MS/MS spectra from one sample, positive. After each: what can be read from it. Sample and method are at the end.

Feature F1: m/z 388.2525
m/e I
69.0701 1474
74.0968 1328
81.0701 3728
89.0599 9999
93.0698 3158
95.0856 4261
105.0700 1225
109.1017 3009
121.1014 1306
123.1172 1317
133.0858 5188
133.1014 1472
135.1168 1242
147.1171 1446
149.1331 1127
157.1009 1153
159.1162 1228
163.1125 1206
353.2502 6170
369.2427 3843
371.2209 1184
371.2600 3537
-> Fragments with one fitting formula: 163.1125 C11H15O+, 159.1162 C12H15+, 157.1009 C12H13+, 149.1331 C11H17+, 147.1171 C11H15+, 135.1168 C10H15+, 133.1014 C10H13+, 123.1172 C9H15+, 121.1014 C9H13+, 109.1017 C8H13+, 105.0700 C8H9+, 95.0856 C7H11+, 93.0698 C7H9+, 89.0599 C4H9O2+, 81.0701 C6H9+, 74.0968 C4H12N+, 69.0701 C5H9+. Formula: undetermined. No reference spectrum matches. Retention 4.1 min.

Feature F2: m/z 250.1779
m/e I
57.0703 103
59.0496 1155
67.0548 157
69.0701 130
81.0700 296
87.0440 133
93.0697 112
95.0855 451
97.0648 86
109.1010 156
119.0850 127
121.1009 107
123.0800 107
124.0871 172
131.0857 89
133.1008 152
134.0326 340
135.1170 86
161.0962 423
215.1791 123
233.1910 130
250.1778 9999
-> Tentatively 13-aminotridec-8-enoic acid, NCCCCC=CCCCCCCC(=O)O or a related isomer (C13H25NO2, [M+Na]+). Likely class: Fatty Acyls. This ion alone may not settle the call. Estimated probability 0.62. Retention 4.1 min.
Peaks:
57.0703 C4H9+ loss of C9H16NNaO2
59.0496 C3H7O+ loss of C10H18NNaO
67.0548 C5H7+ loss of C8H18NNaO2
69.0701 C5H9+ loss of C8H16NNaO2
81.0700 C6H9+ loss of C7H16NNaO2
87.0440 C4H7O2+ loss of C9H18NNa
93.0697 C7H9+ loss of C6H16NNaO2
95.0855 C7H11+ loss of C6H14NNaO2
97.0648 C6H9O+ loss of C7H16NNaO
109.1010 C8H13+ loss of C5H12NNaO2
119.0850 C9H11+ loss of C4H14NNaO2
121.1009 C9H13+ loss of C4H12NNaO2
123.0800 C8H11O+ loss of C5H14NNaO
131.0857 C10H11+ loss of C3H14NNaO2
133.1008 C10H13+ loss of C3H12NNaO2
135.1170 C10H15+ loss of C3H10NNaO2
250.1778 C13H25NNaO2+ (precursor)

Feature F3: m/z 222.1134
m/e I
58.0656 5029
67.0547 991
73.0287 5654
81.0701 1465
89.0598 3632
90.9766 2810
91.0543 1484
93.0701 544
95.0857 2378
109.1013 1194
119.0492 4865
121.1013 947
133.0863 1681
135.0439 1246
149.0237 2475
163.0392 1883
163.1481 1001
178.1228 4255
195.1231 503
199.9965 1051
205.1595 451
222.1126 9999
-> Best ion formula, uncertain: C12H16NO3+. Estimated probability 0.61. Retention 4.6 min.
Peaks:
58.0656 C3H8N+ loss of C9H8O3
67.0547 C5H7+ loss of C7H9NO3
73.0287 C3H5O2+ loss of C9H11NO
81.0701 C6H9+ loss of C6H7NO3
91.0543 C7H7+ loss of C5H9NO3
93.0701 C7H9+ loss of C5H7NO3
95.0857 C7H11+ loss of C5H5NO3
109.1013 C8H13+ loss of C4H3NO3
119.0492 C8H7O+ loss of C4H9NO2
121.1013 C9H13+ loss of C3H3NO3
135.0439 C8H7O2+ loss of C4H9NO
149.0237 C8H5O3+ loss of C4H11N
163.0392 C9H7O3+ loss of C3H9N
178.1228 C11H16NO+ loss of CO2
222.1126 C12H16NO3+ (precursor)

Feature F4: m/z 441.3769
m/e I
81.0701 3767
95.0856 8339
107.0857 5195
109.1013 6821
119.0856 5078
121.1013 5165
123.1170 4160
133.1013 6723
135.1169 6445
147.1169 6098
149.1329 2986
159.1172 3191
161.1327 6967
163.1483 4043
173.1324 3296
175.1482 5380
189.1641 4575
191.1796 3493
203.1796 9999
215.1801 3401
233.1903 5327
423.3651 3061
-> Losses from the precursor: H2O to 423.3651. Fragments with one fitting formula: 173.1324 C13H17+, 163.1483 C12H19+, 161.1327 C12H17+, 159.1172 C12H15+, 149.1329 C11H17+, 147.1169 C11H15+, 135.1169 C10H15+, 133.1013 C10H13+, 123.1170 C9H15+, 121.1013 C9H13+, 119.0856 C9H11+, 109.1013 C8H13+, 107.0857 C8H11+, 95.0856 C7H11+, 81.0701 C6H9+. Ranked ion formulas (unconfirmed): C27H53O2S+ (score 0.46, explains 100%). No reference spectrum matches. Retention 4.7 min.

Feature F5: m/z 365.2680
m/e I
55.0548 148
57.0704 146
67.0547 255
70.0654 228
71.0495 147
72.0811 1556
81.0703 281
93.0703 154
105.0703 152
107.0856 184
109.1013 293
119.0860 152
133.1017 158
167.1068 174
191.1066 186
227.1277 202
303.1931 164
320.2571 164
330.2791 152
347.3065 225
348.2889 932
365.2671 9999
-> Fragments with one fitting formula: 133.1017 C10H13+, 119.0860 C9H11+, 109.1013 C8H13+, 107.0856 C8H11+, 105.0703 C8H9+, 93.0703 C7H9+, 81.0703 C6H9+, 72.0811 C4H10N+, 71.0495 C4H7O+, 70.0654 C4H8N+, 67.0547 C5H7+, 57.0704 C4H9+, 55.0548 C4H7+. Formula: undetermined. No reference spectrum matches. Retention 3.9 min.

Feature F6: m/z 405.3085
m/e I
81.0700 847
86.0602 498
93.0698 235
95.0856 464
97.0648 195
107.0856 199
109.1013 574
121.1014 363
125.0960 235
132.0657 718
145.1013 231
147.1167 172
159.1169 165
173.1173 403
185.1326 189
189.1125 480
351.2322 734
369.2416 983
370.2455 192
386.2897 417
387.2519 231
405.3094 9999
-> Likely formula C22H42N2O3 ([M+Na]+, ion C22H42N2NaO3+). This ion alone may not settle the call. Estimated probability 0.89. Retention 4.0 min.
Peaks:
81.0700 C6H9+
86.0602 C4H8NO+
93.0698 C7H9+
95.0856 C7H11+
97.0648 C6H9O+
107.0856 C8H11+
109.1013 C8H13+
121.1014 C9H13+
125.0960 C8H13O+
132.0657 C5H10NO3+
145.1013 C11H13+
147.1167 C11H15+
159.1169 C12H15+
173.1173 C9H17O3+
185.1326 C14H17+
405.3094 C22H42N2NaO3+ (precursor)

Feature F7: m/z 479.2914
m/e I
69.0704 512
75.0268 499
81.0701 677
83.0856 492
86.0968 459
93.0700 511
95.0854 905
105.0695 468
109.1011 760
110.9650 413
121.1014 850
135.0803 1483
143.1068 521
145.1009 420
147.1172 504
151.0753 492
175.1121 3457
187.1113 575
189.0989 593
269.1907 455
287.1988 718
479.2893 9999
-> Fragments with one fitting formula: 147.1172 C11H15+, 145.1009 C11H13+, 121.1014 C9H13+, 109.1011 C8H13+, 105.0695 C8H9+, 95.0854 C7H11+, 93.0700 C7H9+, 86.0968 C5H12N+, 83.0856 C6H11+, 81.0701 C6H9+, 69.0704 C5H9+. Ranked ion formulas (unconfirmed): C29H39N2O4+ (score 0.28, explains 91%). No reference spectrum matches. Retention 4.2 min.

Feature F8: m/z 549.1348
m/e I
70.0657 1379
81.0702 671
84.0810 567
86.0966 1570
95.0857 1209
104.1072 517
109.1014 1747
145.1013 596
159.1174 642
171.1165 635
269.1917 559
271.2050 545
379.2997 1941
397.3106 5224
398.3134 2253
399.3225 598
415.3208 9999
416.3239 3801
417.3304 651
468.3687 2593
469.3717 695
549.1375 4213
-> Fragments with one fitting formula: 171.1165 C13H15+, 159.1174 C12H15+, 145.1013 C11H13+, 109.1014 C8H13+, 104.1072 C5H14NO+, 95.0857 C7H11+, 86.0966 C5H12N+, 84.0810 C5H10N+, 81.0702 C6H9+, 70.0657 C4H8N+. Formula: undetermined. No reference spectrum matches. Retention 3.7 min.

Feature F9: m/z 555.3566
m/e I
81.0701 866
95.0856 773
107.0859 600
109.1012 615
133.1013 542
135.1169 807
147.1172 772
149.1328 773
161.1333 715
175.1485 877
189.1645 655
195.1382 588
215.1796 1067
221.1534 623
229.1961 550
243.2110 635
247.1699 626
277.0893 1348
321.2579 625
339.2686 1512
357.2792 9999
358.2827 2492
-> Tentatively CC(CCC(=O)O)C1CCC2C3CCC4CC(OC5OC(CO)C(O)C(O)C5O)CCC4(C)C3CC(O)C12C or a related isomer (C30H50O9, [M+H]+). Estimated probability 0.51. Retention 4.3 min.
Ranked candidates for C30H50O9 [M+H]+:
CC(CCC(=O)O)C1CCC2C3CC(OC4OC(CO)C(O)C(O)C4O)C4CC(O)CCC4(C)C3CCC12C 15%
CC(CCC(=O)O)C1CCC2C3CCC4CC(OC5OC(CO)C(O)C(O)C5O)CCC4(C)C3CC(O)C12C 9%
chenodeoxycholic acid-3-O-glucoside, CC(CCC(=O)O)C1CCC2C3C(O)CC4CC(OC5OC(CO)C(O)C(O)C5O)CCC4(C)C3CCC12C 6%
other 70%
Peaks:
81.0701 C6H9+
95.0856 C7H11+
107.0859 C8H11+
109.1012 C8H13+
133.1013 C10H13+
135.1169 C10H15+
147.1172 C11H15+
149.1328 C11H17+
161.1333 C12H17+
175.1485 C13H19+
189.1645 C14H21+
195.1382 C12H19O2+
215.1796 C16H23+
221.1534 C14H21O2+
229.1961 C17H25+
243.2110 C18H27+
247.1699 C16H23O2+
357.2792 C24H37O2+ loss of C6H14O7

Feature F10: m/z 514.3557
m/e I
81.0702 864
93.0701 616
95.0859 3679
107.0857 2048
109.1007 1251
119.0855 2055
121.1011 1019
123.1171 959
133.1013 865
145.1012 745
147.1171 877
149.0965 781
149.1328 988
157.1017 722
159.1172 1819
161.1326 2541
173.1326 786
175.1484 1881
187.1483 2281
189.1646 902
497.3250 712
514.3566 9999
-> Best ion formula, uncertain: C31H48NO5+. A better scan would help confirm this. Estimated probability 0.81. Retention 4.6 min.
Peaks:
81.0702 C6H9+
93.0701 C7H9+
95.0859 C7H11+
107.0857 C8H11+
109.1007 C8H13+
119.0855 C9H11+
121.1011 C9H13+
123.1171 C9H15+
133.1013 C10H13+
145.1012 C11H13+
147.1171 C11H15+
149.0965 C10H13O+
149.1328 C11H17+
157.1017 C12H13+
159.1172 C12H15+
161.1326 C12H17+
173.1326 C13H17+
175.1484 C13H19+
187.1483 C14H19+
189.1646 C14H21+
497.3250 C31H45O5+ loss of NH3
514.3566 C31H48NO5+ (precursor)

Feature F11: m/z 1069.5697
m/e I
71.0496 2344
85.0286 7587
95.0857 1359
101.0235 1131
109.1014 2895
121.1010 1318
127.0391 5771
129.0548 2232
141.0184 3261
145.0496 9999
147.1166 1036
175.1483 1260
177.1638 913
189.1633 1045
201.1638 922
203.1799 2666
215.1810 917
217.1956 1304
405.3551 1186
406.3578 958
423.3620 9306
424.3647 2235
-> Fragments with one fitting formula: 147.1166 C11H15+, 121.1010 C9H13+, 109.1014 C8H13+, 101.0235 C4H5O3+, 95.0857 C7H11+, 85.0286 C4H5O2+, 71.0496 C4H7O+. Formula: undetermined. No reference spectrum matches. Retention 4.7 min.

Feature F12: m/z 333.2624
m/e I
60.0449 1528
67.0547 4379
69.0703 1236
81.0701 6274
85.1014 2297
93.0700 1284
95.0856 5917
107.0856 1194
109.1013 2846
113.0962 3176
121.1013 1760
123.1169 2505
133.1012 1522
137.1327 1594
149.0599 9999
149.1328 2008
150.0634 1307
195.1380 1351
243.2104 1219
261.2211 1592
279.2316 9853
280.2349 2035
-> The ion is C18H37O5+. Likely class: Fatty Acyls. Estimated probability 1.00. Retention 4.0 min.
Peaks:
67.0547 C5H7+
69.0703 C5H9+
81.0701 C6H9+
85.1014 C6H13+
93.0700 C7H9+
95.0856 C7H11+
107.0856 C8H11+
109.1013 C8H13+
113.0962 C7H13O+
121.1013 C9H13+
123.1169 C9H15+
133.1012 C10H13+
137.1327 C10H17+ loss of C8H20O5
149.1328 C11H17+ loss of C7H20O5
243.2104 C18H27+ loss of H10O5
261.2211 C18H29O+ loss of H8O4
279.2316 C18H31O2+ loss of 3 H2O

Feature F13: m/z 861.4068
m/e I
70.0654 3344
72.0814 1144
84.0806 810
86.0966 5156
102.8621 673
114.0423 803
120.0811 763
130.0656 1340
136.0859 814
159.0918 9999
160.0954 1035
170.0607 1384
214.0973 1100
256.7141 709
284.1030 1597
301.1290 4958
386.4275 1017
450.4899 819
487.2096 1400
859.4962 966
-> Fragments with one fitting formula: 159.0918 C10H11N2+, 130.0656 C9H8N+, 86.0966 C5H12N+, 84.0806 C5H10N+, 72.0814 C4H10N+, 70.0654 C4H8N+. Formula: undetermined. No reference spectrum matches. Retention 3.7 min.

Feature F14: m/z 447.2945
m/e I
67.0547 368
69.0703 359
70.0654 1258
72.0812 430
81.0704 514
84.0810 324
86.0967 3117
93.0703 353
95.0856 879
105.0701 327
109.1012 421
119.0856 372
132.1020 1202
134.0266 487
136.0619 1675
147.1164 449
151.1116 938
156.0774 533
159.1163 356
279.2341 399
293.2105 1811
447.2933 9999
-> Fragments with one fitting formula: 159.1163 C12H15+, 147.1164 C11H15+, 119.0856 C9H11+, 109.1012 C8H13+, 105.0701 C8H9+, 95.0856 C7H11+, 93.0703 C7H9+, 86.0967 C5H12N+, 84.0810 C5H10N+, 81.0704 C6H9+, 72.0812 C4H10N+, 70.0654 C4H8N+, 69.0703 C5H9+, 67.0547 C5H7+. Formula: undetermined. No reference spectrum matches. Retention 3.7 min.

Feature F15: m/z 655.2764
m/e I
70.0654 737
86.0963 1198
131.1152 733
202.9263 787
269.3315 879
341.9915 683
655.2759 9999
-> Best ion formula, uncertain: C36H39N4O8+. Retention 4.3 min.

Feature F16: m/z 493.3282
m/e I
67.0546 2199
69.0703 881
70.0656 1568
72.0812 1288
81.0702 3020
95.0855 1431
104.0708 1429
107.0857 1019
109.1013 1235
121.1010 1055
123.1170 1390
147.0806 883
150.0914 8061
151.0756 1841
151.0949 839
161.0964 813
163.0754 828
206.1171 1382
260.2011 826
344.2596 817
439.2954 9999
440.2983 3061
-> Best ion formula, uncertain: C27H45N2O6+. Estimated probability 0.78. Retention 3.9 min.
Peaks:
67.0546 C5H7+
69.0703 C5H9+
70.0656 C4H8N+
72.0812 C4H10N+
81.0702 C6H9+
95.0855 C7H11+
104.0708 C4H10NO2+
107.0857 C8H11+
109.1013 C8H13+
121.1010 C9H13+
123.1170 C9H15+
147.0806 C10H11O+
150.0914 C9H12NO+
151.0756 C9H11O2+
161.0964 C11H13O+
163.0754 C10H11O2+
206.1171 C12H16NO2+
260.2011 C17H26NO+
344.2596 C22H34NO2+ loss of C5H11NO4
439.2954 C27H39N2O3+ loss of 3 H2O

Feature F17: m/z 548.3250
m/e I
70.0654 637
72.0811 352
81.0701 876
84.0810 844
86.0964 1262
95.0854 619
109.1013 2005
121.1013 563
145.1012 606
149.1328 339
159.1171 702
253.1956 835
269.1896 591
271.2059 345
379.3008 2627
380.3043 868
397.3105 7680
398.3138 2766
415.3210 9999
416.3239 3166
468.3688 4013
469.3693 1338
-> Best ion formula, uncertain: C27H50NO8S+. Retention 3.7 min.

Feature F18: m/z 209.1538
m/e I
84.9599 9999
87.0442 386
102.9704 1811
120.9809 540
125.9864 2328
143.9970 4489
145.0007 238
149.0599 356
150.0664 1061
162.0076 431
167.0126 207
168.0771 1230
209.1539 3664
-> Best ion formula, uncertain: C13H21O2+. The call may need more than this one scan. Some main peaks are unassigned, so the spectrum may be mixed. Retention 4.5 min.

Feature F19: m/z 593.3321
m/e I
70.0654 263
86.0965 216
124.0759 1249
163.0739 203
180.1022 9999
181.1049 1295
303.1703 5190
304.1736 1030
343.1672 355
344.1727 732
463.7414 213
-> [M+H]+ of C33H44N4O6; best candidate, uncertain: Urobilinogen, CCC1=C(C)C(Cc2[nH]c(Cc3[nH]c(CC4NC(=O)C(C)=C4CC)c(C)c3CCC(=O)O)c(CCC(=O)O)c2C)NC1=O. Likely class: Tetrapyrroles and derivatives. Estimated probability 0.64. Retention 4.5 min.
Ranked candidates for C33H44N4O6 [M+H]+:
Urobilinogen, CCC1=C(C)C(Cc2[nH]c(Cc3[nH]c(CC4NC(=O)C(C)=C4CC)c(C)c3CCC(=O)O)c(CCC(=O)O)c2C)NC1=O 64%
CCC1=C(C)C(Cc2[nH]c(Cc3[nH]c(CC4NC(=O)C(CC)=C4C)c(C)c3CCC(=O)O)c(CCC(=O)O)c2C)NC1=O 6%
other 30%
Peaks:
124.0759 C7H10NO+
180.1022 C10H14NO2+
303.1703 C17H23N2O3+

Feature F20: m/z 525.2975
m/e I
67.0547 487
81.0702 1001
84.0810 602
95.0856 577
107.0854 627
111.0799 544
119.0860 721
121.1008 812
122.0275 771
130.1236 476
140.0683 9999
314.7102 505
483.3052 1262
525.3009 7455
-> Fragments with one fitting formula: 121.1008 C9H13+, 119.0860 C9H11+, 107.0854 C8H11+, 95.0856 C7H11+, 84.0810 C5H10N+, 81.0702 C6H9+. Formula: undetermined. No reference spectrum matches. Retention 4.2 min.

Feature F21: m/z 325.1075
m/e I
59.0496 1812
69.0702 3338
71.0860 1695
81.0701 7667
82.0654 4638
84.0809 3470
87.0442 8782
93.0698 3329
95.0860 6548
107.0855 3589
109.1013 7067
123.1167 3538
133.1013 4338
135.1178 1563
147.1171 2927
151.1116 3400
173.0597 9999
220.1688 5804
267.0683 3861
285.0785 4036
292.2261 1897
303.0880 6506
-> Fragments with one fitting formula: 135.1178 C10H15+, 123.1167 C9H15+, 109.1013 C8H13+, 107.0855 C8H11+, 95.0860 C7H11+, 93.0698 C7H9+, 87.0442 C4H7O2+, 84.0809 C5H10N+, 82.0654 C5H8N+, 81.0701 C6H9+, 71.0860 C5H11+, 69.0702 C5H9+, 59.0496 C3H7O+. Formula: undetermined. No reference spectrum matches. Retention 3.8 min.

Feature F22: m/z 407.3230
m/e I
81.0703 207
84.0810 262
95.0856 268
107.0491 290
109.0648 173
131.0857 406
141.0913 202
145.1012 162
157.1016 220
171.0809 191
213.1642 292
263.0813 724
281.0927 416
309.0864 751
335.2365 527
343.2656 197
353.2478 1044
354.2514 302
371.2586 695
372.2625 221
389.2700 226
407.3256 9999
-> The ion is C22H44N2NaO3+. This ion alone may not settle the call. Retention 4.2 min.

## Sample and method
Species: Mus musculus
Instrument: QExactive
Study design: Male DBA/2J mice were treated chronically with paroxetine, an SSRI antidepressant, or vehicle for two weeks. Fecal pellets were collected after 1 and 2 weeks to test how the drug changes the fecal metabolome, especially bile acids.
Material: feces
Time: 1 week
Strain: DBA/2J
Study: Mouse Paroxetine administration
Keywords: fecal metabolome, paroxetine, mouse
